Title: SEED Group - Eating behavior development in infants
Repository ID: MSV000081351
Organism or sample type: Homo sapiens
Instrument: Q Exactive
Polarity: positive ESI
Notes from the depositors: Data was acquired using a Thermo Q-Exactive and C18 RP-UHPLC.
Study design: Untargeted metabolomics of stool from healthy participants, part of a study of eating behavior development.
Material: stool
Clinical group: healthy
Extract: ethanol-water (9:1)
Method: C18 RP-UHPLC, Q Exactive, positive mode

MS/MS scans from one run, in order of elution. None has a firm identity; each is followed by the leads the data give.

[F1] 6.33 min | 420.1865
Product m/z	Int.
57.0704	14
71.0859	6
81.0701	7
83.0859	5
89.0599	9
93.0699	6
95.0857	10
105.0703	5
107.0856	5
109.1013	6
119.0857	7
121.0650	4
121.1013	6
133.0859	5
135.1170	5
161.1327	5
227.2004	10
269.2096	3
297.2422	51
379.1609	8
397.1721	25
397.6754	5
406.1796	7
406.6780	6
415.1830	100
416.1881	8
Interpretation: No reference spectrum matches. No confident formula. Small ions: 161.1327 C12H17+, 121.1013 C9H13+, 119.0857 C9H11+, 109.1013 C8H13+, 95.0857 C7H11+, 93.0699 C7H9+, 89.0599 C4H9O2+, 81.0701 C6H9+, 71.0859 C5H11+, 57.0704 C4H9+.

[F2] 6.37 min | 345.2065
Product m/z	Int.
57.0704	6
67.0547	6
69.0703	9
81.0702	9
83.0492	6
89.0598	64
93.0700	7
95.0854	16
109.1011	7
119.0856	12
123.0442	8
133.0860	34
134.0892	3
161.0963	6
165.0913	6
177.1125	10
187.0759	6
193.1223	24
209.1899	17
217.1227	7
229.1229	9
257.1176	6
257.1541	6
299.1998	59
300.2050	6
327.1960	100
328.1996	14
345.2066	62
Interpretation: Likely 11-Nor-9-carboxy-.DELTA.9-THC, CCCCCc1cc(O)c2c(c1)OC(C)(C)C1CCC(C(=O)O)=CC21 or a close isomer (C21H28O4, [M+H]+). Confidence 0.78.
Peak assignments: 57.0704 = C4H9+; 67.0547 = C5H7+; 69.0703 = C5H9+; 81.0702 = C6H9+; 83.0492 = C5H7O+; 93.0700 = C7H9+; 95.0854 = C7H11+; 109.1011 = C8H13+; 119.0856 = C9H11+; 123.0442 = C7H7O2+; 161.0963 = C11H13O+; 165.0913 = C10H13O2+; 187.0759 = C12H11O2+; 193.1223 = C12H17O2+; 209.1899 = C14H25O+; 217.1227 = C14H17O2+; 229.1229 = C15H17O2+; 257.1176 = C16H17O3+ loss of C5H12O; 257.1541 = C17H21O2+ loss of C4H8O2; 299.1998 = C20H27O2+ loss of CH2O2; 327.1960 = C21H27O3+ loss of H2O; 345.2066 = C21H29O4+ precursor
Chance of each structure for C21H28O4 [M+H]+: 11-Nor-9-carboxy-.DELTA.9-THC, CCCCCc1cc(O)c2c(c1)OC(C)(C)C1CCC(C(=O)O)=CC21 0.43; C=C(C)C1CCC(C(=O)O)=CC1c1c(O)cc(CCCCC)cc1O 0.05; something else 0.52

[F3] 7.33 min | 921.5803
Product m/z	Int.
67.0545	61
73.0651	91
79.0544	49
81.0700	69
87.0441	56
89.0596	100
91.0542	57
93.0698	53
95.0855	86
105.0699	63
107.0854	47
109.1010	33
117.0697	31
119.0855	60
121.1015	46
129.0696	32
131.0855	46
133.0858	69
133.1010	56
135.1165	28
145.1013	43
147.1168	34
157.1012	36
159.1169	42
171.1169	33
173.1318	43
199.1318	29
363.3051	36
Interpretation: Ion formula probably C45H86NaO17+. This ion alone may not settle the call. Confidence 0.71.
Peak assignments: 67.0545 = C5H7+; 73.0651 = C4H9O+; 79.0544 = C6H7+; 81.0700 = C6H9+; 87.0441 = C4H7O2+; 89.0596 = C4H9O2+; 91.0542 = C7H7+; 93.0698 = C7H9+; 95.0855 = C7H11+; 105.0699 = C8H9+; 107.0854 = C8H11+; 109.1010 = C8H13+; 117.0697 = C9H9+; 119.0855 = C9H11+; 121.1015 = C9H13+; 129.0696 = C10H9+; 131.0855 = C10H11+; 135.1165 = C10H15+; 145.1013 = C11H13+; 147.1168 = C11H15+; 157.1012 = C12H13+; 159.1169 = C12H15+; 171.1169 = C13H15+; 173.1318 = C13H17+; 199.1318 = C11H19O3+; 363.3051 = C27H39+

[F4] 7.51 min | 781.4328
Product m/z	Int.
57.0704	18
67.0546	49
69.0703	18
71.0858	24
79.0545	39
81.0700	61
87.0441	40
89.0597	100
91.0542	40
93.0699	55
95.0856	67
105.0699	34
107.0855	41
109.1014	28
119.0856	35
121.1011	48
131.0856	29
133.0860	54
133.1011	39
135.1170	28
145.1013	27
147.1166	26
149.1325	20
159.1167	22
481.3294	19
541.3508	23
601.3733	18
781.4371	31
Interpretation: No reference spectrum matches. No confident formula. Small ions: 159.1167 C12H15+, 149.1325 C11H17+, 147.1166 C11H15+, 145.1013 C11H13+, 135.1170 C10H15+, 131.0856 C10H11+, 121.1011 C9H13+, 119.0856 C9H11+, 109.1014 C8H13+, 107.0855 C8H11+, 105.0699 C8H9+, 95.0856 C7H11+, 93.0699 C7H9+, 91.0542 C7H7+, 89.0597 C4H9O2+, 87.0441 C4H7O2+, 81.0700 C6H9+, 79.0545 C6H7+, 71.0858 C5H11+, 69.0703 C5H9+, 67.0546 C5H7+, 57.0704 C4H9+. Often a marker: 91.0542 (benzyl or tropylium), 89.0597 (polyethylene glycol unit); isomers are possible.

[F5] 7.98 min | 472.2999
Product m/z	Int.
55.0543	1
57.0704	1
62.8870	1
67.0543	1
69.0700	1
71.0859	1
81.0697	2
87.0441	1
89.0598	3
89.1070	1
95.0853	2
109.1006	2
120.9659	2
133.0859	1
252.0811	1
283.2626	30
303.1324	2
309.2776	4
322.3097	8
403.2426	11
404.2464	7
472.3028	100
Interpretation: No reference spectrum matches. No confident formula. Small ions: 109.1006 C8H13+, 95.0853 C7H11+, 89.0598 C4H9O2+, 81.0697 C6H9+.

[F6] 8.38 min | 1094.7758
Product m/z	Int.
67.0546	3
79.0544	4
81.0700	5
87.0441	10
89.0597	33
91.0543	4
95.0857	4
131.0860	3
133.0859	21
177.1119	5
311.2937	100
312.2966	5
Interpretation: Likely formula C54H108O20 ([M+NH4]+, ion C54H112NO20+). Confidence 0.79.
Peak assignments: 81.0700 = C6H9+; 87.0441 = C4H7O2+; 89.0597 = C4H9O2+; 177.1119 = C8H17O4+; 311.2937 = C20H39O2+
Chance of each structure for C54H108O20 [M+NH4]+: CCCCCCCCCCCCCCCCCC(=O)OCCOCCOCCOCCOCCOCCOCCOCCOCCOCCOCCOCCOCCOCCOCCOCCOCCOCCO (in silico) 0.22; something else 0.78

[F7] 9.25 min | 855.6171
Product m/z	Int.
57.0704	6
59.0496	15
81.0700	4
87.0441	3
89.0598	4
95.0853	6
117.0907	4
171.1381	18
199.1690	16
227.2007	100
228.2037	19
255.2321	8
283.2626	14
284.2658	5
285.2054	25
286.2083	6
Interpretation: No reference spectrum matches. No confident formula. Small ions: 171.1381 C10H19O2+, 95.0853 C7H11+, 59.0496 C3H7O+, 57.0704 C4H9+.
